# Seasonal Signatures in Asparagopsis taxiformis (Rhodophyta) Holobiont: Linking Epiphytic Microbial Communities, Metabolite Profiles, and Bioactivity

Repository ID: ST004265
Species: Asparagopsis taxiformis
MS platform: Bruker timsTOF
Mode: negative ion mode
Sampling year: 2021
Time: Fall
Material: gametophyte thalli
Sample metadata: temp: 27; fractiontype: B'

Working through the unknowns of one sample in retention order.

{"spectrum": 1, "retentionTimeS": 322, "parentMz": 293.1759, "msms": [[188.9373,155],[220.1483,396],[221.1552,1000,"C14H21O2-"],[222.1577,141],[236.1053,469,"C13H16O4-•"],[237.1136,88,"C13H17O4-"]]}
-> Tentatively CC(C)(C)C1=CC(O)(CCC(=O)O)C=C(C(C)(C)C)C1=O or a related isomer (C17H26O4, [M-H]-).
Chance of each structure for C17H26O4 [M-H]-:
CC(C)(C)C1=CC(O)(CCC(=O)O)C=C(C(C)(C)C)C1=O (0.43)
2-(3,5-ditert-butyl-4-hydroxyphenoxy)propanoic acid, CC(Oc1cc(C(C)(C)C)c(O)c(C(C)(C)C)c1)C(=O)O (0.10)
something else (0.47)

{"spectrum": 2, "retentionTimeS": 323, "parentMz": 418.1992, "msms": [[160.8398,345],[163.0886,1000,"C9H11N2O-"],[190.0983,920,"C10H12N3O-"],[252.0811,354],[418.2014,770,"C22H24N7O2- (precursor)"]]}
-> Best ion formula, uncertain: C22H24N7O2-. This scan alone may not settle the call.
Chance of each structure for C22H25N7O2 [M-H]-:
Cn1cc(-c2[nH]c3cc(NC(=O)C(N)C4CCCCC4)cc4c3c2C=NNC4=O)cn1 (0.24)
Cc1n[nH]c(C)c1Cc1c(C(=O)N2CCC(c3ccnc4ccnn34)CC2)noc1C (0.03)
something else (0.73)

{"spectrum": 3, "retentionTimeS": 325, "parentMz": 293.1752, "msms": [[126.9048,51],[188.9354,52],[192.1158,182,"C12H16O2-•"],[193.1572,52],[220.1466,562,"C14H20O2-•"],[221.1543,1000,"C14H21O2-"],[222.1582,163],[236.1055,712,"C13H16O4-•"],[237.1090,125]]}
-> Tentatively CC(C)(C)C1=CC(O)(CCC(=O)O)C=C(C(C)(C)C)C1=O or a related isomer (C17H26O4, [M-H]-).
Chance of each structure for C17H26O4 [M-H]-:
CC(C)(C)C1=CC(O)(CCC(=O)O)C=C(C(C)(C)C)C1=O (0.44)
2-(3,5-ditert-butyl-4-hydroxyphenoxy)propanoic acid, CC(Oc1cc(C(C)(C)C)c(O)c(C(C)(C)C)c1)C(=O)O (0.10)
something else (0.46)

{"spectrum": 4, "retentionTimeS": 326, "parentMz": 293.1757, "msms": [[126.9060,42],[188.9403,56],[220.1468,588,"C14H20O2-•"],[221.1541,1000,"C14H21O2-"],[222.1584,193],[236.1055,581,"C13H16O4-•"],[237.1081,89]]}
-> Tentatively CC(C)(C)C1=CC(O)(CCC(=O)O)C=C(C(C)(C)C)C1=O or a related isomer (C17H26O4, [M-H]-).
Chance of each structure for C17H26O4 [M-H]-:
CC(C)(C)C1=CC(O)(CCC(=O)O)C=C(C(C)(C)C)C1=O (0.43)
2-(3,5-ditert-butyl-4-hydroxyphenoxy)propanoic acid, CC(Oc1cc(C(C)(C)C)c(O)c(C(C)(C)C)c1)C(=O)O (0.10)
something else (0.47)

{"spectrum": 5, "retentionTimeS": 327, "parentMz": 418.1992, "chargeState": "1-", "msms": [[163.0866,841,"C7H9N5-•"],[190.0993,1000,"C10H12N3O-"],[191.1027,200],[239.0899,215],[258.0889,190],[418.2004,549,"C22H24N7O2- (precursor)"]]}
-> Best ion formula, uncertain: C22H24N7O2-. This scan alone may not settle the call.
Chance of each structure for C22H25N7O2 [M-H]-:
Cn1cc(-c2[nH]c3cc(NC(=O)C(N)C4CCCCC4)cc4c3c2C=NNC4=O)cn1 (0.24)
Cc1n[nH]c(C)c1Cc1c(C(=O)N2CCC(c3ccnc4ccnn34)CC2)noc1C (0.03)
something else (0.73)

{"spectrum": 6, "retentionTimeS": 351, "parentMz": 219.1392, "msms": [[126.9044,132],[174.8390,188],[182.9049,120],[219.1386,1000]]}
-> Best ion formula, uncertain: C14H19O2-.

{"spectrum": 7, "retentionTimeS": 393, "parentMz": 237.1135, "msms": [[123.0081,737],[138.0312,545],[149.0963,1000,"C10H13O-"],[177.0924,576,"C11H13O2-"],[179.1089,626]]}
-> The ion is C13H17O4-. This scan alone may not settle the call.

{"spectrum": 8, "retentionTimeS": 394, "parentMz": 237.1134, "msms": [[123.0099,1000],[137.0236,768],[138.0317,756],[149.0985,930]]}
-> The ion is C13H17O4-. This scan alone may not settle the call.

{"spectrum": 9, "retentionTimeS": 397, "parentMz": 237.1133, "chargeState": "1-", "msms": [[108.0213,471,"C6H4O2-•"],[121.0300,985,"C7H5O2-"],[123.0097,790],[137.0834,391],[138.0314,688,"C7H6O3-•"],[149.0981,1000,"C10H13O-"],[163.1100,326],[165.0181,297],[166.0287,529],[177.0934,543]]}
-> The ion is C13H17O4-. This scan alone may not settle the call.

{"spectrum": 10, "retentionTimeS": 400, "parentMz": 237.1134, "chargeState": "1-", "msms": [[101.0622,265],[107.0143,374],[108.0226,531,"C6H4O2-•"],[121.0286,823,"C7H5O2-"],[122.0357,279],[134.0018,265],[134.0358,286],[135.0798,272],[137.0251,871,"C7H5O3-"],[138.0327,1000,"C7H6O3-•"],[149.0957,354],[151.1124,313,"C10H15O-"],[153.1269,292],[166.0278,361,"C8H6O4-•"],[167.1109,395],[177.0915,428,"C11H13O2-"],[194.0974,388],[209.1127,395],[221.0647,299]]}
-> Best ion formula, uncertain: C13H17O4-. This scan alone may not settle the call.

{"spectrum": 11, "retentionTimeS": 401, "parentMz": 237.1128, "msms": [[107.0140,469],[121.0280,788],[123.0092,1000],[150.1040,372],[177.0922,363,"C11H13O2-"],[179.1076,372,"C11H15O2-"],[180.0725,460],[195.1027,381,"C11H15O3-"]]}
-> Best ion formula, uncertain: C13H17O4-.

{"spectrum": 12, "retentionTimeS": 405, "parentMz": 211.1342, "msms": [[109.0646,433],[111.0825,407,"C7H11O-"],[125.0973,307,"C8H13O-"],[126.9063,307],[139.0375,240],[139.0411,240,"C7H7O3-"],[154.0659,244],[167.1440,1000,"C11H19O-"]]}
-> Ion C12H19O3-, likely [M-H]- of C12H20O3; structure open. This scan alone may not settle the call.
Chance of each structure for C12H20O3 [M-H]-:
Dihydrojasmonic Acid, CCCCCC1C(=O)CCC1CC(=O)O (0.13)
2-[2-(2,2-dimethylpropyl)-3-oxocyclopentyl]acetic acid, CC(C)(C)CC1C(=O)CCC1CC(=O)O (0.03)
something else (0.84)

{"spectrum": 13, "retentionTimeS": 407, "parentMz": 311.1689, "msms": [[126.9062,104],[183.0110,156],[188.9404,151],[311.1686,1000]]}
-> The ion is C17H27O3S-. This scan alone may not settle the call.

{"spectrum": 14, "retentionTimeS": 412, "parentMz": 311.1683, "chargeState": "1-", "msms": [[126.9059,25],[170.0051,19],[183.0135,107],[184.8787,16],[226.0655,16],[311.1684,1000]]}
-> Best ion formula, uncertain: C17H27O3S-. This scan alone may not settle the call.

{"spectrum": 15, "retentionTimeS": 413, "parentMz": 311.1685, "chargeState": "1-", "msms": [[126.9041,24],[183.0121,121,"C8H7O3S-"],[226.0629,12],[261.9462,12],[269.9868,13],[311.1682,1000,"C17H27O3S- (precursor)"]]}
-> Ion C17H27O3S-, likely [M-H]- of C17H28O3S; structure open. Likely class: Benzene and substituted derivatives.
Chance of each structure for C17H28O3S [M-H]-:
C11-LAS, CCCCCCC(CCCC)c1ccc(S(=O)(=O)O)cc1 (0.22)
something else (0.78)

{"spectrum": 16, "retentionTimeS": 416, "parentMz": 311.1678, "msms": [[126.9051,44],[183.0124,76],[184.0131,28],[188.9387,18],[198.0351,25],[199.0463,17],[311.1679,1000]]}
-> The ion is C17H27O3S-. This scan alone may not settle the call.

{"spectrum": 17, "retentionTimeS": 431, "parentMz": 325.1845, "msms": [[183.0127,94,"C8H7O3S-"],[184.0199,23,"C8H8O3S-•"],[198.0377,26],[325.1839,1000,"C18H29O3S- (precursor)"]]}
-> Tentatively 4-dodecan-4-ylbenzenesulfonic acid, CCCCCCCCC(CCC)c1ccc(S(=O)(=O)O)cc1 or a related isomer (C18H30O3S, [M-H]-). Likely class: Benzene and substituted derivatives.
Chance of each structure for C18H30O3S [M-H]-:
4-dodecan-2-ylbenzenesulfonic acid, CCCCCCCCCCC(C)c1ccc(S(=O)(=O)O)cc1 (0.18)
4-dodecan-3-ylbenzenesulfonic acid, CCCCCCCCCC(CC)c1ccc(S(=O)(=O)O)cc1 (0.12)
4-dodecan-4-ylbenzenesulfonic acid, CCCCCCCCC(CCC)c1ccc(S(=O)(=O)O)cc1 (0.05)
4-dodecan-5-ylbenzenesulfonic acid, CCCCCCCC(CCCC)c1ccc(S(=O)(=O)O)cc1 (0.03)
something else (0.62)

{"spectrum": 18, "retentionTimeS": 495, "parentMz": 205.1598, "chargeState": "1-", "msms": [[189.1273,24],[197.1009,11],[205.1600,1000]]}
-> The ion is C14H21O-. This scan alone may not settle the call.

{"spectrum": 19, "retentionTimeS": 514, "parentMz": 407.2652, "msms": [[336.3238,243],[389.2552,1000,"C20H37O7-"],[390.2529,318],[407.2593,247]]}
-> Best ion formula, uncertain: C20H39O8-. This scan alone may not settle the call.

{"spectrum": 20, "retentionTimeS": 518, "parentMz": 407.2645, "msms": [[152.9688,80],[224.9367,65],[389.2541,1000,"C20H37O7-"],[390.2587,208],[391.2539,73],[407.2658,203,"C20H39O8- (precursor)"]]}
-> Best ion formula, uncertain: C20H39O8-. This scan alone may not settle the call.

{"spectrum": 21, "retentionTimeS": 520, "parentMz": 305.1978, "msms": [[219.0879,1000,"C9H15O6-"],[220.0907,98],[289.1656,271,"C14H25O6-"],[290.1704,131],[305.1987,312,"C15H29O6- (precursor)"]]}
-> Best ion formula, uncertain: C15H29O6-. This scan alone may not settle the call.

{"spectrum": 22, "retentionTimeS": 524, "parentMz": 352.3218, "msms": [[208.1735,227],[226.1814,596,"C13H24NO2-"],[305.2008,273],[334.3107,1000,"C22H40NO-"],[335.3137,455]]}
-> Ion C22H42NO2-, likely [M-H]- of C22H43NO2; structure open.
